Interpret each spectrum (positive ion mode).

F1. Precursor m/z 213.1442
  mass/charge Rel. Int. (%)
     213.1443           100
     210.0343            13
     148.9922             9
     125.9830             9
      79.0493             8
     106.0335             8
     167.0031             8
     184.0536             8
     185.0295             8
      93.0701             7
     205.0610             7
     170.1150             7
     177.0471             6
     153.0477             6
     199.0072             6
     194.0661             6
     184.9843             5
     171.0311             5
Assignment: Tentative composition C10H22NaO3+. This ion alone may not settle the call. tR 3.8 min.

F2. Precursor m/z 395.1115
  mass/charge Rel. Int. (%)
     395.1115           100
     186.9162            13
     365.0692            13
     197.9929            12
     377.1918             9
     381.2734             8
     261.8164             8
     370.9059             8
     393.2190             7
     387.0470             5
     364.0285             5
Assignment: Tentative composition C20H20NaO7+. This scan alone may not settle the call. tR 4.5 min.

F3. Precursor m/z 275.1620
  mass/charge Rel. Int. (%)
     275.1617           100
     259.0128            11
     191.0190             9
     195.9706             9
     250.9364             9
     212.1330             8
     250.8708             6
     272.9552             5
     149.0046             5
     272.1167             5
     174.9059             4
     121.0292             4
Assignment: Tentative composition C15H24NaO3+. This ion alone may not settle the call. tR 7.1 min.

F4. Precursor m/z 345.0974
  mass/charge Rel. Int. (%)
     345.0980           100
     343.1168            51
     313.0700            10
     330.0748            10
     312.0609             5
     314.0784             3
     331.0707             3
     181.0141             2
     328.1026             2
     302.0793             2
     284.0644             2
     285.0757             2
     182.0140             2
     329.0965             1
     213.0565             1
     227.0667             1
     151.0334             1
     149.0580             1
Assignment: Ion formula C18H17O7+; adduct and structure open. tR 4.9 min.

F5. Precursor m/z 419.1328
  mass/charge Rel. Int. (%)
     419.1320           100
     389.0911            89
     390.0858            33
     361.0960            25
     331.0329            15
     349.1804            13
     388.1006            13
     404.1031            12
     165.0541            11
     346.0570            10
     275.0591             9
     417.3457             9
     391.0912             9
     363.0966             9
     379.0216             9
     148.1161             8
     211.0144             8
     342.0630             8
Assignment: Likely formula C21H22O9 ([M+H]+, ion C21H23O9+). Some main peaks are unassigned, so the spectrum may be mixed. tR 5.7 min.

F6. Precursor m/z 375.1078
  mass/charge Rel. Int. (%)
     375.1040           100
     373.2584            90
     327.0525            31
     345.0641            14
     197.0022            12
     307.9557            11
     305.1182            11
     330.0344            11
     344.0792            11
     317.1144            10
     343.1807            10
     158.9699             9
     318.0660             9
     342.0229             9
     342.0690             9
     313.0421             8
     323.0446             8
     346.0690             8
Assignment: Ion formula C19H19O8+; adduct and structure open. This scan alone may not settle the call. Some main peaks are unassigned, so the spectrum may be mixed. tR 5.3 min.

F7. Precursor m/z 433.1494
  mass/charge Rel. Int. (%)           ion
     433.1487           100 C22H25O9+ (precursor)
     403.1035            23 C20H19O9+ (loss of C2H6)
     418.1296             6
     345.0657             5
     404.1067             4
     385.0951             2
     393.3714             2
     343.0863             2
     284.0376             2
     386.0933             2
     183.0356             2
     387.0748             2
     207.0412             2
     266.9307             2
     294.9633             2
     392.9036             2
     419.1451             1
     363.2646             1
Assignment: Likely formula C22H24O9 ([M+H]+, ion C22H25O9+). tR 5.5 min.

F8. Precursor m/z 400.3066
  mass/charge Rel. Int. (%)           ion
     271.1529           100   C14H23O5+
     383.2827            70
     121.0621            28
     400.3040            19 C22H42NO5+ (precursor)
     165.0890            18   C10H13O2+
     384.2815            13
     272.1519            10
     133.0831             9
      89.0535             8
     209.1169             7   C12H17O3+
     277.2134             6
     233.1897             6
     166.0918             6
     105.0565             4
     353.1522             3
     342.7223             3
     233.1591             3
      93.0672             3
Assignment: Tentatively Triton X-45(n=4), CC(C)(C)CC(C)(C)c1ccc(OCCOCCOCCOCCO)cc1 (C22H38O5, [M+NH4]+). Class: Benzene and substituted derivatives. This scan alone may not settle the call. tR 7.5 min.
Structure candidates for C22H38O5 [M+NH4]+, most likely first: Triton X-45(n=4), CC(C)(C)CC(C)(C)c1ccc(OCCOCCOCCOCCO)cc1 0.65; none of these 0.35

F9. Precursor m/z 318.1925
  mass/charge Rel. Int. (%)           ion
     269.1383           100 C14H21O5+ (loss of CH7NO)
     107.0835            60
     181.1203            58   C11H17O2+
     163.0734            57   C10H11O2+
     241.1451            53
     270.1446            28
     209.1189            23
     164.0773            18
     195.1003            16
     177.0840            15
     135.0869            12
     182.1239             9
     213.1090             8
     193.1280             8
     221.0558             7
     261.1335             7 C12H21O6+ (loss of C3H7N)
     306.0154             7
     166.0481             6    C8H8NO3+
Assignment: Likely formula C15H24O6 ([M+NH4]+, ion C15H28NO6+). This scan alone may not settle the call. tR 5.7 min.

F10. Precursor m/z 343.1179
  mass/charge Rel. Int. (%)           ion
     343.1174           100 C19H19O6+ (precursor)
     313.0697            24 C17H13O6+ (loss of C2H6)
     312.0637             6
     284.0672             6
     328.0937             6
     314.0723             5
     330.0737             3
     285.0771             2 C16H13O5+ (loss of C3H6O)
     181.0102             2
     242.0555             2
     315.0837             1 C17H15O6+ (loss of C2H4)
     315.0567             1
     133.0617             1
     257.0835             1
     221.1339             1
     297.0381             1
     320.2048             1
     256.0726             1
Assignment: Likely 6-Demethoxytangeretin, COc1ccc(-c2cc(=O)c3c(OC)cc(OC)c(OC)c3o2)cc1 or a close isomer (C19H18O6, [M+H]+). Class: Flavonoids. tR 4.9 min.
Structure candidates for C19H18O6 [M+H]+, most likely first: 6-Demethoxytangeretin, COc1ccc(-c2cc(=O)c3c(OC)cc(OC)c(OC)c3o2)cc1 0.23; Scutellarein tetramethyl ether, COc1ccc(-c2cc(=O)c3c(OC)c(OC)c(OC)cc3o2)cc1 0.11; COc1ccc(-c2coc3c(OC)c(OC)cc(OC)c3c2=O)cc1 0.04; none of these 0.62

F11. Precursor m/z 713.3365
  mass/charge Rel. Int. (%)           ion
     713.3320           100 C37H45N8O7+ (precursor)
     256.1425            25  C15H18N3O+
     685.3427            24 C36H45N8O6+ (loss of CO)
     159.0881            20  C5H11N4O2+
     115.0823            10
     588.2915             9
     284.1317             8
     160.0958             8   C7H14NO3+
     597.2781             8
     686.3634             8
     500.2657             7
     497.1010             7
     398.2182             7
     209.0896             7
     598.9585             7
     167.0942             6
     528.2760             6
     156.0764             6  C6H10N3O2+
Assignment: Likely formula C37H44N8O7 ([M+H]+, ion C37H45N8O7+). Class: Carboxylic acids and derivatives. This scan alone may not settle the call. tR 3.9 min.
Structure candidates for C37H44N8O7 [M+H]+, most likely first: CC1NC(=O)CNC(=O)CNC(=O)C(Cc2ccccc2)NC(=O)C(Cc2c[nH]c3ccccc23)NC(=O)C2CCCN2C(=O)C2CCCN2C1=O (in silico) 0.19; none of these 0.81

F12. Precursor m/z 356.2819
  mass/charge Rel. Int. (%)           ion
     227.1280           100   C12H19O4+
     228.1361            18
     165.0908            12   C10H13O2+
      89.0540            10
     328.9323            10
     121.0619             9
     229.0165             7
     122.0614             7
     235.1307             6
     166.0891             5
     335.1112             5
     196.9021             5
     277.2211             5
     339.2653             4
     178.9503             4
     246.8751             4
     305.8990             3
     133.0832             3
Assignment: Tentatively CC(C)(C)CC(C)(C)c1ccc(OCCOCCOCCO)cc1 (C20H34O4, [M+NH4]+). This scan alone may not settle the call. tR 7.5 min.
Structure candidates for C20H34O4 [M+NH4]+, most likely first: CC(C)(C)CC(C)(C)c1ccc(OCCOCCOCCO)cc1 0.68; CCCCCC(C)(C)c1ccc(OCCOCCOCCO)cc1 0.03; none of these 0.29

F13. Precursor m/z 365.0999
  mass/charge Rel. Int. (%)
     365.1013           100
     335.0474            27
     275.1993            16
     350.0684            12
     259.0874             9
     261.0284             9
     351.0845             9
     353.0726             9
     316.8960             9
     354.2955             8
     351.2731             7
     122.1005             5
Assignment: Ion formula C19H18NaO6+; adduct and structure open. This scan alone may not settle the call. tR 5.3 min.

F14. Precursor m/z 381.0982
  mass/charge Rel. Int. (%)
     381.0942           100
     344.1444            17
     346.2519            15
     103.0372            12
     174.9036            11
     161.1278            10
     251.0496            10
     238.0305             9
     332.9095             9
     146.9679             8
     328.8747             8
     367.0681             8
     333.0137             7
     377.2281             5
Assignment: Tentative composition C19H18NaO7+. This scan alone may not settle the call. tR 4.0 min.

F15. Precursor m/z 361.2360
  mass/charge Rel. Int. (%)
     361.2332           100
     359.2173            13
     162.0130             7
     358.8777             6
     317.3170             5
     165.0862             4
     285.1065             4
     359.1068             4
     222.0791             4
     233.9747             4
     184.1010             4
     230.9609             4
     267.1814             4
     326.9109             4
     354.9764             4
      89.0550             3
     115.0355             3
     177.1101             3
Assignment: Tentative composition C20H34NaO4+. This scan alone may not settle the call. tR 7.2 min.

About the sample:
Source: Citrus sinensis
Mass spectrometer: maXis 4G
Sample: material: leaf; extract: ethanol (100%)
Title: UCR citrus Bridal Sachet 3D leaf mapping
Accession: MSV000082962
